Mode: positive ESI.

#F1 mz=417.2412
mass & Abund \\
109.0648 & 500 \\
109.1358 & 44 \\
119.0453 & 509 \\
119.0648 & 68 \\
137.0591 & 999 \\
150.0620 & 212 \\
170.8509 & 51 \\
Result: Ion formula probably C23H33N2O5+. Retention time: 5.2 min.
Possible structures for C23H32N2O5 [M+H]+ (probability): CCOc1ccc(C(C)NC(C)C(=O)c2[nH]c(C)c(C(=O)OC)c2C)cc1OCC (24%); CCOc1cc(CN2CCN(Cc3cc(OC)c(O)c(OC)c3)CC2)ccc1OC (4%); other (72%)

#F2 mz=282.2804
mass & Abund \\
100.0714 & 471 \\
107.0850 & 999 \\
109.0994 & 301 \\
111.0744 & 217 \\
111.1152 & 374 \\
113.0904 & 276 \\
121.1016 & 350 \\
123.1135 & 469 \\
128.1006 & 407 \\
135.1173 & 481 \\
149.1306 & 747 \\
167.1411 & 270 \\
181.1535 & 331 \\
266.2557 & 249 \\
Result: Composition C18H36NO+; not identified further. A better scan would help confirm this. Much of the strong signal is not assigned to this ion. Retention time: 5.3 min.

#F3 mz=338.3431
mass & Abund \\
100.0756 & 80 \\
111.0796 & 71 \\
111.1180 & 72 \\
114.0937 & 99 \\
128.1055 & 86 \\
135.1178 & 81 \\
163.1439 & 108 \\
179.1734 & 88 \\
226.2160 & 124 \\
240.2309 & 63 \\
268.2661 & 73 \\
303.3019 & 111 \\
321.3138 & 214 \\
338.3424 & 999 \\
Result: Probably FA 22:1 amide, C22H43NO, as [M+H]+. Retention time: 6.1 min.

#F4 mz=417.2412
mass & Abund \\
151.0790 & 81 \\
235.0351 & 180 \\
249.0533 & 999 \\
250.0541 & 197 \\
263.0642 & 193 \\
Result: [M+H]+ of C21H37O6P; a weak lead is Salinipostin K, CCCCCCCCCCCCCOP1(=O)OCC2COC(=O)C2=C(CC)O1 or something close to it. A better scan would help confirm this. Retention time: 5.2 min.
Possible structures for C21H37O6P [M+H]+ (probability): Salinipostin K, CCCCCCCCCCCCCOP1(=O)OCC2COC(=O)C2=C(CC)O1 (60%); other (40%)

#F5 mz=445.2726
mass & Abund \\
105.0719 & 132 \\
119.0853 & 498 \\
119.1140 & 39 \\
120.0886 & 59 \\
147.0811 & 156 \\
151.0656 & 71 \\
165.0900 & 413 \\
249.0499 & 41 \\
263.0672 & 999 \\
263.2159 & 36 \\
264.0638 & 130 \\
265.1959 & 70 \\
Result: [M+H]+ of C23H41O6P; a weak lead is Salinipostin E, CCCCCCCCCCCCCOP1(=O)OCC2COC(=O)C2=C(CC(C)C)O1 or something close to it. Retention time: 5.5 min.
Possible structures for C23H41O6P [M+H]+ (probability): Salinipostin C, CCCCCCCCCCCCCOP1(=O)OCC2COC(=O)C2=C(CCCC)O1 (24%); Salinipostin E, CCCCCCCCCCCCCOP1(=O)OCC2COC(=O)C2=C(CC(C)C)O1 (24%); other (52%)

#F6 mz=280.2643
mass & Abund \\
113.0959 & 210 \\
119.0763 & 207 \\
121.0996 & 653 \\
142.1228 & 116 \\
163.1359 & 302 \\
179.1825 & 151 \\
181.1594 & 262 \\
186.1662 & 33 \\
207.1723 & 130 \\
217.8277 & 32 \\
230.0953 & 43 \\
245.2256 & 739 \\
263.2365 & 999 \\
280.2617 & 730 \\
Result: Probably FA 18:2 amide, C18H33NO, as [M+H]+. Retention time: 5.0 min.

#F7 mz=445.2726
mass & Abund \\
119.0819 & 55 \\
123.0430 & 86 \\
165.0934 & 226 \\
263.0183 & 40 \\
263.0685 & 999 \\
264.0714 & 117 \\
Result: Ion formula probably C23H42O6P+. Retention time: 5.5 min.
Possible structures for C23H41O6P [M+H]+ (probability): Salinipostin C, CCCCCCCCCCCCCOP1(=O)OCC2COC(=O)C2=C(CCCC)O1 (16%); Salinipostin E, CCCCCCCCCCCCCOP1(=O)OCC2COC(=O)C2=C(CC(C)C)O1 (15%); other (69%)

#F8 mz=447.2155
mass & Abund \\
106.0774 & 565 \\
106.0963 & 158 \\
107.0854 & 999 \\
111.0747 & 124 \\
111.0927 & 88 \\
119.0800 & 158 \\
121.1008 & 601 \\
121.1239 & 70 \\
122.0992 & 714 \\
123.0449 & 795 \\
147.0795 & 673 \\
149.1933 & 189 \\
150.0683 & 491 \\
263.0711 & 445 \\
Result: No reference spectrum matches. No formula scored well. By mass alone: 123.0449 C7H7O2+, 121.1008 C9H13+, 107.0854 C8H11+, 106.0963 C3H12N3O+. Retention time: 3.7 min.

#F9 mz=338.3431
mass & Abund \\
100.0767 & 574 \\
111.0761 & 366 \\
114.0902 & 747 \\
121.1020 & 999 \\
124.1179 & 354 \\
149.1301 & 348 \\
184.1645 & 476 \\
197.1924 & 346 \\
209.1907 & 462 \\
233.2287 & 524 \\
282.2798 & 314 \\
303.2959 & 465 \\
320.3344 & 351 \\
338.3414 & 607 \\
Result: Ion C22H44NO+, likely [M+H]+ of C22H43NO; structure open. Retention time: 6.2 min.

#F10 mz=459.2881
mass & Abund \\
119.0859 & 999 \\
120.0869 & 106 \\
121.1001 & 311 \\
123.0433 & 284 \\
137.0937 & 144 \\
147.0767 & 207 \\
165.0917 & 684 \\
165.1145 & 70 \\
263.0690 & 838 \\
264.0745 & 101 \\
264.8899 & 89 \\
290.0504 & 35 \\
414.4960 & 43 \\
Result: Ion formula probably C24H44O6P+. A better scan would help confirm this. Retention time: 5.7 min.
Possible structures for C24H43O6P [M+H]+ (probability): Salinipostin D, CCCCCCCCCCCCCCOP1(=O)OCC2COC(=O)C2=C(CC(C)C)O1 (19%); Salinipostin B, CCCCCCCCCCCCCCOP1(=O)OCC2COC(=O)C2=C(CCCC)O1 (16%); other (65%)

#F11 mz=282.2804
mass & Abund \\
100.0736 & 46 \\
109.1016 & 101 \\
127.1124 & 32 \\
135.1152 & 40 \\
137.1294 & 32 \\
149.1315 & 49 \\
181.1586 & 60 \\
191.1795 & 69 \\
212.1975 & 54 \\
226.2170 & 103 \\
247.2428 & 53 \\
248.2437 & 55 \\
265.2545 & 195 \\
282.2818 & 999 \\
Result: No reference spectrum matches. No formula scored well. Precursor loses H2O + NH3 to 247.2428, C4H8 to 226.2170. By mass alone: 127.1124 C8H15O+, 109.1016 C8H13+. Retention time: 5.2 min.

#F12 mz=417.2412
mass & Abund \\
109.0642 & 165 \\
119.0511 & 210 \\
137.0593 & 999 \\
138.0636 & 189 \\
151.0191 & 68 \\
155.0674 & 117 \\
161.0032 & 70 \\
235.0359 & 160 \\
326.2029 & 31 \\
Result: Ion formula probably C21H38O6P+. Retention time: 5.2 min.
Possible structures for C21H37O6P [M+H]+ (probability): Salinipostin K, CCCCCCCCCCCCCOP1(=O)OCC2COC(=O)C2=C(CC)O1 (44%); other (56%)

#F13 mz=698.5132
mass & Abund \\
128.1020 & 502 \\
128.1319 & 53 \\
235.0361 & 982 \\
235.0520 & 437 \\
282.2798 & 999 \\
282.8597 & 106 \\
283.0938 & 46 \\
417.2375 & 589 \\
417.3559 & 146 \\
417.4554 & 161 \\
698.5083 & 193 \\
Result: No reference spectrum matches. Candidate ion formulas, none certain: C39H73NO7P+ (71% of fragment height). The first would be C39H72NO7P as [M+H]+. Retention time: 5.2 min.

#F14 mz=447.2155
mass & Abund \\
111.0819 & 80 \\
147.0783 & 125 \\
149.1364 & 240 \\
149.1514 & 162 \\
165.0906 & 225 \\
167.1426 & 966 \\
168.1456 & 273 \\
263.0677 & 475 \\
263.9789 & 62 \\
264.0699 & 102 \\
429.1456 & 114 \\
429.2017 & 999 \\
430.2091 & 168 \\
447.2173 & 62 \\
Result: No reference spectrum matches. No formula scored well. Precursor loses H2O to 429.2017. Retention time: 3.7 min.

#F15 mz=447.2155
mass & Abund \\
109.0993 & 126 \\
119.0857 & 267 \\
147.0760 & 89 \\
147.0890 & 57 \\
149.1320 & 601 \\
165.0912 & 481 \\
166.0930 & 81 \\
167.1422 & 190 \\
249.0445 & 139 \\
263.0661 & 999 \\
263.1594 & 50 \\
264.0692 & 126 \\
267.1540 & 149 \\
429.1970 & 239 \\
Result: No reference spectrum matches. No formula scored well. By mass alone: 149.1320 C11H17+, 119.0857 C9H11+. Retention time: 3.7 min.

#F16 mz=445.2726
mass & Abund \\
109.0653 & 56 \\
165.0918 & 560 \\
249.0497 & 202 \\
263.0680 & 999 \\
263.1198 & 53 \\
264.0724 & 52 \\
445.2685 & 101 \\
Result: [M+H]+ of C23H41O6P; a weak lead is Salinipostin E, CCCCCCCCCCCCCOP1(=O)OCC2COC(=O)C2=C(CC(C)C)O1 or something close to it. A better scan would help confirm this. Retention time: 5.5 min.
Possible structures for C23H41O6P [M+H]+ (probability): Salinipostin C, CCCCCCCCCCCCCOP1(=O)OCC2COC(=O)C2=C(CCCC)O1 (17%); Salinipostin E, CCCCCCCCCCCCCOP1(=O)OCC2COC(=O)C2=C(CC(C)C)O1 (17%); other (66%)

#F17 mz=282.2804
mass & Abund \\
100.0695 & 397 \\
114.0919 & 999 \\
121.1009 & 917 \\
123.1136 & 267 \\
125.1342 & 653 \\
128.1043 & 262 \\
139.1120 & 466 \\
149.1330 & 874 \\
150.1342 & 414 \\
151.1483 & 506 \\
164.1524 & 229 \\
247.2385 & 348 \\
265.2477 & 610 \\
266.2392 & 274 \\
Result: Probably FA 18:1 amide, C18H35NO, as [M+H]+. Retention time: 5.3 min.

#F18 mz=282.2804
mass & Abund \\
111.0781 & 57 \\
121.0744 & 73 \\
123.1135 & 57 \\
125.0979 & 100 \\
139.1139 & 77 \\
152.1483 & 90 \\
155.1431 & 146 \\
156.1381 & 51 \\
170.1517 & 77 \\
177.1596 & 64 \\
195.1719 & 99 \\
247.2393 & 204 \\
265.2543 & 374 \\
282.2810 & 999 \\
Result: Ion formula probably C18H36NO+. A better scan would help confirm this. Retention time: 5.3 min.

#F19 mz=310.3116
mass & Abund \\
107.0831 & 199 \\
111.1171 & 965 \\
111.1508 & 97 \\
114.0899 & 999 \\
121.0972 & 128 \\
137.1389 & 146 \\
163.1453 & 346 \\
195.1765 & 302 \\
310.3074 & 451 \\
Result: Ion formula probably C20H40NO+. Retention time: 5.7 min.

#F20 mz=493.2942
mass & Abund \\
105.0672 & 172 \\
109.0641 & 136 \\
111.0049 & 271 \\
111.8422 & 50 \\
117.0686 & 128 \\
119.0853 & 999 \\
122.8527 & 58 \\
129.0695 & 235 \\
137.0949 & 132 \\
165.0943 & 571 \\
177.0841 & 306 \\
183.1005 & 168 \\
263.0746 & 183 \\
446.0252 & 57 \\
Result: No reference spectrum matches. No formula scored well. By mass alone: 129.0695 C10H9+, 119.0853 C9H11+. Retention time: 4.0 min.

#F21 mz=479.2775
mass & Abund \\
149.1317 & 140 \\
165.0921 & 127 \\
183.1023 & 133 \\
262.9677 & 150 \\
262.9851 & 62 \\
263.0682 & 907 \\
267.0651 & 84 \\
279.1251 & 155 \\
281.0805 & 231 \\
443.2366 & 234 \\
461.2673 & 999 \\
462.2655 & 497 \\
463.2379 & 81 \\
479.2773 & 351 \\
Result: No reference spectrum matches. No formula scored well. Precursor loses H2O to 461.2673. By mass alone: 149.1317 C11H17+. Retention time: 3.8 min.

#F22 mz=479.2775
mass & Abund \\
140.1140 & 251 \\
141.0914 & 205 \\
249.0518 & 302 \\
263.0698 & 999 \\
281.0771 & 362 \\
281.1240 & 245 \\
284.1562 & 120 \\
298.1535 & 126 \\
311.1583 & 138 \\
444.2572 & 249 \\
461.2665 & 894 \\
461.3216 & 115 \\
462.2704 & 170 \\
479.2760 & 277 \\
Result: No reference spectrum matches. Candidate ion formulas, none certain: C25H39N2O7+ (79% of fragment height). The first would be C25H38N2O7 as [M+H]+. Precursor loses H2O to 461.2665. By mass alone: 141.0914 C8H13O2+. Retention time: 3.8 min.

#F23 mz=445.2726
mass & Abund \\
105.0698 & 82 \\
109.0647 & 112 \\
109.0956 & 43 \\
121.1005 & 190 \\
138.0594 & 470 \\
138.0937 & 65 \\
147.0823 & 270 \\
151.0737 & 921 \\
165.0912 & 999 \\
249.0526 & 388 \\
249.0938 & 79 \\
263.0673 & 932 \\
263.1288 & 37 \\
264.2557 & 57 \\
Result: Ion C23H42O6P+, likely [M+H]+ of C23H41O6P; structure open. Retention time: 5.5 min.
Possible structures for C23H41O6P [M+H]+ (probability): Salinipostin E, CCCCCCCCCCCCCOP1(=O)OCC2COC(=O)C2=C(CC(C)C)O1 (34%); Salinipostin C, CCCCCCCCCCCCCOP1(=O)OCC2COC(=O)C2=C(CCCC)O1 (20%); Salinipostin G, CCCCCCCCCCCCCCOP1(=O)OCC2COC(=O)C2=C(CCC)O1 (12%); other (34%)

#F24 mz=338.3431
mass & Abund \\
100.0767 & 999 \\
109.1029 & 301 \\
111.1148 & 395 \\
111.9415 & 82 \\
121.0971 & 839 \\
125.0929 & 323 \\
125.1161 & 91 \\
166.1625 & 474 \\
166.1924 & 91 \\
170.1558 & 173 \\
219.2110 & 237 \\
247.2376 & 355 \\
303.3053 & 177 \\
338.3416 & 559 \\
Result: Ion formula probably C22H44NO+. Much of the strong signal is not assigned to this ion. Retention time: 6.2 min.

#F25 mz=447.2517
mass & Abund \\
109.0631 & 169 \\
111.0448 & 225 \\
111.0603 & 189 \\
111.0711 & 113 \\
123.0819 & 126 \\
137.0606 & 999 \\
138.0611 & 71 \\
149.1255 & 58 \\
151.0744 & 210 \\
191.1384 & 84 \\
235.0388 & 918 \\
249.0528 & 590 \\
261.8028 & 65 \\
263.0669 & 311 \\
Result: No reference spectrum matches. No formula scored well. By mass alone: 137.0606 C8H9O2+, 111.0448 C6H7O2+. Retention time: 4.1 min.

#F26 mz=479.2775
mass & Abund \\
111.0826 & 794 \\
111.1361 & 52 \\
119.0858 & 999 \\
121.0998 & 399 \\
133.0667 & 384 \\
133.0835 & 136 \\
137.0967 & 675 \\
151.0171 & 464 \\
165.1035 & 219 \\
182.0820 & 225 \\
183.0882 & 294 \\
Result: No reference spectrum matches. No formula scored well. By mass alone: 137.0967 C9H13O+, 119.0858 C9H11+. Retention time: 3.8 min.

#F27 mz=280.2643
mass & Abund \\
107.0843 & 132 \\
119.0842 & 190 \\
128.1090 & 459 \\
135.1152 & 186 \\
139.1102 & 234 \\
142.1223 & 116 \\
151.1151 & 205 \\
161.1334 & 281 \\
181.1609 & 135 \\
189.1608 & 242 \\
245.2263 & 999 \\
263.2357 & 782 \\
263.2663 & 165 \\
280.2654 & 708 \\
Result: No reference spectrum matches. No formula scored well. Precursor loses NH3 to 263.2357, H2O + NH3 to 245.2263. Retention time: 4.9 min.

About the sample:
Sample origin: Salinispora pacifica
Instrument: 6520 Quadrupole Time-of-Flight LC/MS
Strain: CNT_855
Setting: isolation site: Hawaii
Medium: A1 medium
Extract: ethyl acetate
Time: day 7
Project: Salinispora chemotyping project
Repository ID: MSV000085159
